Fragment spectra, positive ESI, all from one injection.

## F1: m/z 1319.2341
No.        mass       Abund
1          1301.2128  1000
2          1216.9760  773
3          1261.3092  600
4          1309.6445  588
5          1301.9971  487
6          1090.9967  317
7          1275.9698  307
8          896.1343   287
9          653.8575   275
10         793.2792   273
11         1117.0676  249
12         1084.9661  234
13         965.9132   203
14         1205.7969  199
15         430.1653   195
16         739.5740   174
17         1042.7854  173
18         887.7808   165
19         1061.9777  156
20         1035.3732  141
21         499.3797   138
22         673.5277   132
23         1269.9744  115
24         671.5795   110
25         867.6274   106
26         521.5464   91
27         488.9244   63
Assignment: The ion is C90H160NO4+. This ion alone may not settle the call. Retention 29.3 min.

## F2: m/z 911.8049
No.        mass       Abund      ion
1          627.5938   1000       C39H79O5+
2          629.6187   530        C41H82NaO2+
3          655.6202   138
4          628.6115   116
5          599.5502   105
6          605.5878   63         C40H77O3+
7          607.6226   55
8          630.6262   54
Assignment: C57H108NaO6+; most likely C57H108O6 as [M+Na]+. No structure assigned. Class: Glycerolipids. A better scan would help confirm this. Confidence 0.81. Retention 29.6 min.

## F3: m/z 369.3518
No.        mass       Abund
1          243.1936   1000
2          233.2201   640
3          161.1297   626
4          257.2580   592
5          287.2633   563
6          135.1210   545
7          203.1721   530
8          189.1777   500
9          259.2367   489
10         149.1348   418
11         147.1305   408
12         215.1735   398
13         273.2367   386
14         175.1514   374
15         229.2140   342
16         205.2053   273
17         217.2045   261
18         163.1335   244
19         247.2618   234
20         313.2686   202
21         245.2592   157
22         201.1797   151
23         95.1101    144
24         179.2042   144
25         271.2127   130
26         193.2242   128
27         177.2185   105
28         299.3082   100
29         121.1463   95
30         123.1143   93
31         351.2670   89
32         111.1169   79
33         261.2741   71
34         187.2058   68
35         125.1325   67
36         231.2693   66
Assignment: The ion is C27H45+. A better scan would help confirm this. Much of the strong signal is not assigned to this ion. Retention 29.6 min.

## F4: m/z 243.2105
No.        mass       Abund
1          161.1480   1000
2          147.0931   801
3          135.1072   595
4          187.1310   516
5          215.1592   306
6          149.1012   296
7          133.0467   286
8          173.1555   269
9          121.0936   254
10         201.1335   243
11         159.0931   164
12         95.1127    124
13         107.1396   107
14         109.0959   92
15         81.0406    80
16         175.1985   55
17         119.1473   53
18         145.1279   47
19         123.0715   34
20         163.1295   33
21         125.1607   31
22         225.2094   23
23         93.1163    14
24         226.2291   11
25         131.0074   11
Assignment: The ion is C18H27+. A better scan would help confirm this. Much of the strong signal is not assigned to this ion. Retention 29.3 min.

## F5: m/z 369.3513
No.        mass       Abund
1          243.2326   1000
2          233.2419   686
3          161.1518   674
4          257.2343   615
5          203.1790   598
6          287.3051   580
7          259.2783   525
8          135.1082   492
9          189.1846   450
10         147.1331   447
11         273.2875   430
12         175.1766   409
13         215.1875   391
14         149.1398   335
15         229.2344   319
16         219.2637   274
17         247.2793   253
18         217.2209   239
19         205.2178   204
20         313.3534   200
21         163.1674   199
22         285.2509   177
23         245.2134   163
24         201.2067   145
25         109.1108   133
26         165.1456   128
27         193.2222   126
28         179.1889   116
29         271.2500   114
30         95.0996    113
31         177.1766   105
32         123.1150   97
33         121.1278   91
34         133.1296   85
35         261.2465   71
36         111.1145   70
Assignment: The ion is C27H45+. A better scan would help confirm this. Much of the strong signal is not assigned to this ion. Retention 29.3 min.

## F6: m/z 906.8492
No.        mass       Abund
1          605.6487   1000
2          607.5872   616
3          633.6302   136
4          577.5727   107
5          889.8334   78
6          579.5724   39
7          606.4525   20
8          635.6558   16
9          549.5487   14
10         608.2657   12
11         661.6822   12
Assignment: Tentative composition C57H112NO6+. A better scan would help confirm this. Confidence 0.84. Retention 29.6 min.

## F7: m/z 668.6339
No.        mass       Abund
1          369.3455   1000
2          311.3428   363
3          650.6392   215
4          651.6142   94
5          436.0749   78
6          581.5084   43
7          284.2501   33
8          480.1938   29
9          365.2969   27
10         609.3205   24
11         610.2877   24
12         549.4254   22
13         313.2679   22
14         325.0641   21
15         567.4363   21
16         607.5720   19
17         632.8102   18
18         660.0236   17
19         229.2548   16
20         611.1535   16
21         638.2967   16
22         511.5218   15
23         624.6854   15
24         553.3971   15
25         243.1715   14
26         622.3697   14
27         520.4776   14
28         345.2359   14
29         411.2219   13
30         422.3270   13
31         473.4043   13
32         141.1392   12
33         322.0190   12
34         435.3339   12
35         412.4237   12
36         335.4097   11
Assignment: The ion is C45H82NO2+. Much of the strong signal is not assigned to this ion. Retention 29.3 min.

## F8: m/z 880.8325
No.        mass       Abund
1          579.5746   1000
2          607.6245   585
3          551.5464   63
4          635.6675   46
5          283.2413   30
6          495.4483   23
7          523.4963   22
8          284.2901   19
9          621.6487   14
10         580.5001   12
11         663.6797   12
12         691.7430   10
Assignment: The ion is C55H110NO6+. A better scan would help confirm this. Retention 29.7 min.

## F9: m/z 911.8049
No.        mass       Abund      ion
1          911.8052   1000       precursor
2          605.5513   176
3          627.5330   169        C39H72NaO4+
4          607.5670   97
5          629.5491   88
6          628.5374   33
7          606.5552   30
8          633.5823   22
9          655.5640   21         C41H76NaO4+
10         577.5213   20         C37H69O4+
11         608.5706   18
12         599.5008   18         C37H68NaO4+
13         630.5530   16
14         95.0854    15         C7H11+
15         109.1012   11         C8H13+
16         267.2688   11         C18H35O+
17         265.2531   11         C18H33O+
18         97.1011    9          C7H13+
19         123.1171   9          C9H15+
20         579.5359   7
21         111.1169   6
Assignment: C57H108NaO6+; most likely C57H108O6 as [M+Na]+. No structure assigned. Class: Glycerolipids. Confidence 0.87. Retention 29.6 min.

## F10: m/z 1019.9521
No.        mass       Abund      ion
1          1019.9514  1000       precursor
2          369.3522   373        C27H45+
3          161.1326   168        C12H17+
4          147.1171   126        C11H15+
5          737.6953   118        C54H89+
6          135.1167   110        C10H15+
7          149.1327   108        C11H17+
8          95.0853    97         C7H11+
9          109.1011   84         C8H13+
10         743.6685   69         C52H87O2+
11         175.1478   69         C13H19+
12         121.1013   69         C9H13+
13         247.2426   67         C18H31+
14         163.1486   66         C12H19+
15         123.1167   59         C9H15+
16         697.6628   53         C51H85+
17         243.2107   52         C18H27+
18         689.6229   48         C48H81O2+
19         259.2426   45         C19H31+
20         107.0858   45         C8H11+
21         731.6684   45         C51H87O2+
22         189.1641   44         C14H21+
23         215.1804   43         C16H23+
24         287.2750   41
25         219.2115   39         C16H27+
26         133.1014   39         C10H13+
27         151.1480   36         C11H19+
28         363.3265   36         C24H43O2+
29         407.3663   36         C30H47+
30         203.1793   35         C15H23+
31         233.2264   35         C17H29+
32         757.6782   35
33         663.6182   34
34         137.1335   34         C10H17+
35         261.2577   32         C19H33+
36         301.2903   32         C22H37+
Assignment: C72H123O2+; most likely C72H122O2 as [M+H]+. No structure assigned. A better scan would help confirm this. Confidence 0.71. Retention 29.5 min.
Ranked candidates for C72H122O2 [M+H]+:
CC(C)CCCC(C)C1CCC2C3CC=C4CC(CCCCCCCCC=CCCCCCCCC(=O)OC5CCC6(C)C(=CCC7C6CCC6(C)C(C(C)CCCC(C)C)CCC76)C5)CCC4(C)C3CCC12C 0.25
not listed 0.75

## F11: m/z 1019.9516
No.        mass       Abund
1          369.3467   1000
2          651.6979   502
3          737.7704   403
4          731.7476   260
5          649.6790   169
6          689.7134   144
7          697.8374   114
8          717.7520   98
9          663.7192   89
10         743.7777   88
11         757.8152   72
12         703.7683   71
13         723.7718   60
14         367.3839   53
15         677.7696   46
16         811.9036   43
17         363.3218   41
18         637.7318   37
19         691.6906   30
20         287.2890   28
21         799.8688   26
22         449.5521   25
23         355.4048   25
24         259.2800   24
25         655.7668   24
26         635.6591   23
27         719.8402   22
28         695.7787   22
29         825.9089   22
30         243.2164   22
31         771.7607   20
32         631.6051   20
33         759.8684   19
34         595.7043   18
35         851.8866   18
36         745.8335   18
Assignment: Tentative composition C72H123O2+. A better scan would help confirm this. Much of the strong signal is not assigned to this ion. Retention 29.3 min.

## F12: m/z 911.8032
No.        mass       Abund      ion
1          911.8058   1000       precursor
2          627.5330   196        C39H72NaO4+
3          605.5515   190        C39H73O4+
4          607.5663   104
5          629.5483   90
6          628.5372   77
7          606.5553   75
8          608.5710   37
9          630.5526   33
10         655.5646   32         C41H76NaO4+
11         633.5820   31
12         599.5020   21         C37H68NaO4+
13         577.5201   20         C37H69O4+
14         95.0854    16         C7H11+
15         265.2530   15         C18H33O+
16         109.1013   14         C8H13+
17         579.5352   13
18         656.5688   13
19         267.2687   13         C18H35O+
20         634.5866   12
21         601.5183   12
22         97.1011    11         C7H13+
23         123.1171   9          C9H15+
24         600.5061   7
25         111.1170   6
26         578.5233   6
27         135.1172   6
Assignment: C57H108NaO6+; most likely C57H108O6 as [M+Na]+. No structure assigned. Class: Glycerolipids. Confidence 0.87. Retention 29.5 min.

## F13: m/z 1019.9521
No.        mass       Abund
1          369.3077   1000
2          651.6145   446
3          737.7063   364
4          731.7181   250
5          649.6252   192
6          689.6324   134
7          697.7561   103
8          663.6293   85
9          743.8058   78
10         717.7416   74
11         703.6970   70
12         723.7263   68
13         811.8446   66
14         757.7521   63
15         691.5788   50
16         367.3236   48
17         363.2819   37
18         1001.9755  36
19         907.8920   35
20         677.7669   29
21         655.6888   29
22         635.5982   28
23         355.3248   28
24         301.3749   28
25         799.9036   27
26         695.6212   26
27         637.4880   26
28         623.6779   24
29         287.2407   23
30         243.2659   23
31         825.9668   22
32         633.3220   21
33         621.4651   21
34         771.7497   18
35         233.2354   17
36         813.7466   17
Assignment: Tentative composition C72H123O2+. A better scan would help confirm this. Much of the strong signal is not assigned to this ion. Retention 29.5 min.

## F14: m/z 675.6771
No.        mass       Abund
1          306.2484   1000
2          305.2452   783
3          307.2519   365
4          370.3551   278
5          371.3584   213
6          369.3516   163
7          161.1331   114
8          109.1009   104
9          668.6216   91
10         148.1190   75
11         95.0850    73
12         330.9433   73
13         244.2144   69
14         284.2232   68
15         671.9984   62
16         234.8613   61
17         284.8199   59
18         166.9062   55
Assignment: By mass alone: 161.1331 C12H17+, 109.1009 C8H13+, 95.0850 C7H11+. No confident formula. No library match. Retention 29.3 min.

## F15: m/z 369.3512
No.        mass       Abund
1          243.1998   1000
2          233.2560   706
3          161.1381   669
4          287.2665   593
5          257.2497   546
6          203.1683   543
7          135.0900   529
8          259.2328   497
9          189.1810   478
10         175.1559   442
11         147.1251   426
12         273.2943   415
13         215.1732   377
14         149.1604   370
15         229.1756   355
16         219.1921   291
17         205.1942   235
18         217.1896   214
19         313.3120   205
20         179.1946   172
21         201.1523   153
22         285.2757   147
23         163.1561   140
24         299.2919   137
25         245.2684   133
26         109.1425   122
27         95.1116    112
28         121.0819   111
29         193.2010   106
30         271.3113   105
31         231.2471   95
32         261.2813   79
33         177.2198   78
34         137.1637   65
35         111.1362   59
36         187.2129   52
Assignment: Tentative composition C27H45+. A better scan would help confirm this. Much of the strong signal is not assigned to this ion. Retention 29.4 min.

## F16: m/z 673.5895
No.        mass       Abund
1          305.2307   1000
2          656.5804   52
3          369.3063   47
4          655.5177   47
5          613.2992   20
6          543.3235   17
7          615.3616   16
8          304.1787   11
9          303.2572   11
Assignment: The ion is C45H78NaO2+. A better scan would help confirm this. Retention 29.6 min.

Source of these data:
Species: Homo sapiens
Mass spectrometer: LTQ Velos ETD
Material: blood plasma
Clinical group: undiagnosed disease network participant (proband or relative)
Method: LC-MS/MS lipidomics positive mode
Title: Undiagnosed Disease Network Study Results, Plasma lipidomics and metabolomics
